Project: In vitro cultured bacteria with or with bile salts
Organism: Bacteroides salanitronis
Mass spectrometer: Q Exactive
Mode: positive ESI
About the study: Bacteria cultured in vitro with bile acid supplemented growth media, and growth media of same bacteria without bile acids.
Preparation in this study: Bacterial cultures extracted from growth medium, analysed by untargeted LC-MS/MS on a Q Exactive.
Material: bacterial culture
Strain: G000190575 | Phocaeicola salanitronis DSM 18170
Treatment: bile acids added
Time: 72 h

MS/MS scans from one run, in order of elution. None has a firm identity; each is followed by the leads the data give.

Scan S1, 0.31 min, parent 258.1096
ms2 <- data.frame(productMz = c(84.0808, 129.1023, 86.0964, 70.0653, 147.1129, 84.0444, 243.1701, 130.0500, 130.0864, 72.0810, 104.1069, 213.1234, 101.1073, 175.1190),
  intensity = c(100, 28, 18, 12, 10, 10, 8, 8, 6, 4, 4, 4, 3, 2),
  assignment = c("C5H10N+", NA, "C5H12N+", "C4H8N+", NA, "C4H6NO+", NA, "C5H8NO3+", "C6H12NO2+", "C4H10N+", "C5H14NO+", NA, NA, NA))
Identity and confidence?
The ion is C8H21NO6P+. A better scan would help confirm this.

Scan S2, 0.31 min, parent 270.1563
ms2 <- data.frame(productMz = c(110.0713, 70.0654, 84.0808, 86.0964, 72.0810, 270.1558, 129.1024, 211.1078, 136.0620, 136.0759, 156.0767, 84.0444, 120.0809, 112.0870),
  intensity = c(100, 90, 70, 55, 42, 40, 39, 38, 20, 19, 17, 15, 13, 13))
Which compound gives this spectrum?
Candidate ion formulas, none certain: C11H20N5O3+ (97% of fragment height). The first would be C11H19N5O3 as [M+H]+. Assuming C11H20N5O3+: assigned ions: 211.1078 C10H15N2O3+, 156.0767 C6H10N3O2+, 136.0759 C8H10NO+, 136.0620 C5H6N5+, 129.1024 C6H13N2O+, 120.0809 C8H10N+, 112.0870 C5H10N3+, 110.0713 C5H8N3+, 86.0964 C5H12N+, 84.0808 C5H10N+, 84.0444 C4H6NO+, 72.0810 C4H10N+, 70.0654 C4H8N+.

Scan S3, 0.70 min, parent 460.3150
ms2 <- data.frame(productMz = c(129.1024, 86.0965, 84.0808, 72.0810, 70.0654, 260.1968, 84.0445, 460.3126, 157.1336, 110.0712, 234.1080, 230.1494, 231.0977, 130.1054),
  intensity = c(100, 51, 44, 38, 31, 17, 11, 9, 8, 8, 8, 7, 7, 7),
  assignment = c("C6H13N2O+", "C5H12N+", "C5H10N+", "C4H10N+", "C4H8N+", "C12H26N3O3+", "C4H6NO+", "C21H42N5O6+ (precursor)", "C8H17N2O+", "C5H8N3+", "C8H16N3O5+", "C10H20N3O3+", "C9H15N2O5+", NA))
Best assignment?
Likely formula C21H41N5O6 ([M+H]+, ion C21H42N5O6+).

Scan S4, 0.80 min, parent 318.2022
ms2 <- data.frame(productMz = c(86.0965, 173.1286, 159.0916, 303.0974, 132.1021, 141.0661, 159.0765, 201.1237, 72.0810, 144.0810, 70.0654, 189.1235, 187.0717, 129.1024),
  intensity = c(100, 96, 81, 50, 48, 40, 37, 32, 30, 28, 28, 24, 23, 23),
  assignment = c("C5H12N+", "C8H17N2O2+", "C10H11N2+", NA, "C6H14NO2+", "C6H9N2O2+", "C6H11N2O3+", "C9H17N2O3+", "C4H10N+", "C10H10N+", "C4H8N+", "C8H17N2O3+", "C7H11N2O4+", "C6H13N2O+"))
Annotation?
Likely formula C14H27N3O5 ([M+H]+, ion C14H28N3O5+).
Structure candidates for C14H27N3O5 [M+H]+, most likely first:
  Ser-Ile-Val, CCC(C)C(NC(=O)C(N)CO)C(=O)NC(C(=O)O)C(C)C, p=0.20
  Ser-Val-Ile, CCC(C)C(NC(=O)C(NC(=O)C(N)CO)C(C)C)C(=O)O, p=0.08
  Leu-Ser-Val, CC(C)CC(N)C(=O)NC(CO)C(=O)NC(C(=O)O)C(C)C, p=0.06
  Ser-Leu-Val, CC(C)CC(NC(=O)C(N)CO)C(=O)NC(C(=O)O)C(C)C, p=0.06
  Val-Ser-Ile, CCC(C)C(NC(=O)C(CO)NC(=O)C(N)C(C)C)C(=O)O, p=0.06
  none of these, p=0.54

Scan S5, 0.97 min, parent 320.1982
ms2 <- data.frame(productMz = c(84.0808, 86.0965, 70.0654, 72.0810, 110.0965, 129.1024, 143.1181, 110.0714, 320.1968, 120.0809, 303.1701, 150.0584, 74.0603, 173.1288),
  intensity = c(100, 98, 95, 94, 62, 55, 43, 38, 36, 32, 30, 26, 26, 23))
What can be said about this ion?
Candidate ion formulas, none certain: C17H26N3O3+ (93% of fragment height). The first would be C17H25N3O3 as [M+H]+. Assuming C17H26N3O3+: fragment formulas: 303.1701 C17H23N2O3+, 173.1288 C8H17N2O2+, 143.1181 C7H15N2O+, 129.1024 C6H13N2O+, 120.0809 C8H10N+, 110.0965 C7H12N+, 110.0714 C5H8N3+, 86.0965 C5H12N+, 84.0808 C5H10N+, 74.0603 C3H8NO+, 72.0810 C4H10N+, 70.0654 C4H8N+.

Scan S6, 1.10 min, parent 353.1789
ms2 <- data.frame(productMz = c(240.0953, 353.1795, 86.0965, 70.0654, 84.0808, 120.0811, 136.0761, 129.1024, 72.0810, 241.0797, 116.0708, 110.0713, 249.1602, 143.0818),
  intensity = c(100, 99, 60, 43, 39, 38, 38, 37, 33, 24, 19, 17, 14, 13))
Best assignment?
Low-mass fragments fit 143.0818 C6H11N2O2+, 136.0761 C8H10NO+, 129.1024 C6H13N2O+, 120.0811 C8H10N+, 116.0708 C5H10NO2+, 110.0713 C5H8N3+, 86.0965 C5H12N+, 84.0808 C5H10N+, 72.0810 C4H10N+, 70.0654 C4H8N+.

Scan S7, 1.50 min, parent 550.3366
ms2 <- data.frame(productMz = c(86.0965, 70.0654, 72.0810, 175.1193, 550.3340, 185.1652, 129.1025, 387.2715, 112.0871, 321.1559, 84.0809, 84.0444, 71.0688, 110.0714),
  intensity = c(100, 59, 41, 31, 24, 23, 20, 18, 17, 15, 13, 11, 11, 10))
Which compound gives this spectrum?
Low-mass fragments fit 129.1025 C6H13N2O+, 112.0871 C5H10N3+, 110.0714 C5H8N3+, 86.0965 C5H12N+, 84.0809 C5H10N+, 84.0444 C4H6NO+, 72.0810 C4H10N+, 70.0654 C4H8N+.

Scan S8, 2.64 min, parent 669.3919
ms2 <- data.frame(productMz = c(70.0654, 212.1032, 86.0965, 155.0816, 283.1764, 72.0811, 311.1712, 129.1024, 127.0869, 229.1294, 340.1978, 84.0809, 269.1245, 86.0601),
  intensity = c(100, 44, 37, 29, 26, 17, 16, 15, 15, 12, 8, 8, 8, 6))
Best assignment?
Low-mass fragments fit 155.0816 C7H11N2O2+, 129.1024 C6H13N2O+, 127.0869 C6H11N2O+, 86.0965 C5H12N+, 86.0601 C4H8NO+, 84.0809 C5H10N+, 72.0811 C4H10N+, 70.0654 C4H8N+.

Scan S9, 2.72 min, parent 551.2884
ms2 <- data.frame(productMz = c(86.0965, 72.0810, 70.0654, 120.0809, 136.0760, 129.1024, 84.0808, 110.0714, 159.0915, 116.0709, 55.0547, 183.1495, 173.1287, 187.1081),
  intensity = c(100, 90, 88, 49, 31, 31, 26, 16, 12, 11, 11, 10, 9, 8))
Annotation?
Candidate ion formulas, none certain: C33H40N2NaO4+ (93% of fragment height). The first would be C33H40N2O4 as [M+Na]+. Assuming C33H40N2NaO4+: main product ions: 187.1081 C8H15N2O3+, 183.1495 C10H19N2O+, 173.1287 C8H17N2O2+, 159.0915 C10H11N2+, 136.0760 C8H10NO+, 129.1024 C6H13N2O+, 120.0809 C8H10N+, 116.0709 C5H10NO2+, 86.0965 C5H12N+, 84.0808 C5H10N+, 72.0810 C4H10N+, 70.0654 C4H8N+, 55.0547 C4H7+.

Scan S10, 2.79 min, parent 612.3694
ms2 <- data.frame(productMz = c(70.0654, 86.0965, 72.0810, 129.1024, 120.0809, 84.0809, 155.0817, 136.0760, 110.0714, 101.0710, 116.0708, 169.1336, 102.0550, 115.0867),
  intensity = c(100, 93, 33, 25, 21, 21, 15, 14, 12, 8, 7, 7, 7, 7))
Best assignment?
Low-mass fragments fit 169.1336 C9H17N2O+, 155.0817 C7H11N2O2+, 136.0760 C8H10NO+, 129.1024 C6H13N2O+, 120.0809 C8H10N+, 116.0708 C5H10NO2+, 115.0867 C5H11N2O+, 110.0714 C5H8N3+, 102.0550 C4H8NO2+, 101.0710 C4H9N2O+, 86.0965 C5H12N+, 84.0809 C5H10N+, 72.0810 C4H10N+, 70.0654 C4H8N+.

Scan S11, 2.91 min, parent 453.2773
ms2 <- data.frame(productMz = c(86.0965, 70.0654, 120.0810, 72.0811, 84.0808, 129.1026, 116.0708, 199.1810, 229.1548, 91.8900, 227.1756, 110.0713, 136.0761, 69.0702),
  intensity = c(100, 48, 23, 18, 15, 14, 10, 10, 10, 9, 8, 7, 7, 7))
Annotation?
Low-mass fragments fit 136.0761 C8H10NO+, 129.1026 C6H13N2O+, 120.0810 C8H10N+, 116.0708 C5H10NO2+, 110.0713 C5H8N3+, 86.0965 C5H12N+, 84.0808 C5H10N+, 72.0811 C4H10N+, 70.0654 C4H8N+, 69.0702 C5H9+.

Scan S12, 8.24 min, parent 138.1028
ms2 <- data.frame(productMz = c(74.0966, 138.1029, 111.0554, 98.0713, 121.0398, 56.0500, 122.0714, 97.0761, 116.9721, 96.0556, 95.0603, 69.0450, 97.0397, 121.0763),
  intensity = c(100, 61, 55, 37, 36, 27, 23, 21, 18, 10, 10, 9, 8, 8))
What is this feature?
Ion formula probably C7H12N3+. Possibly formed in the source.
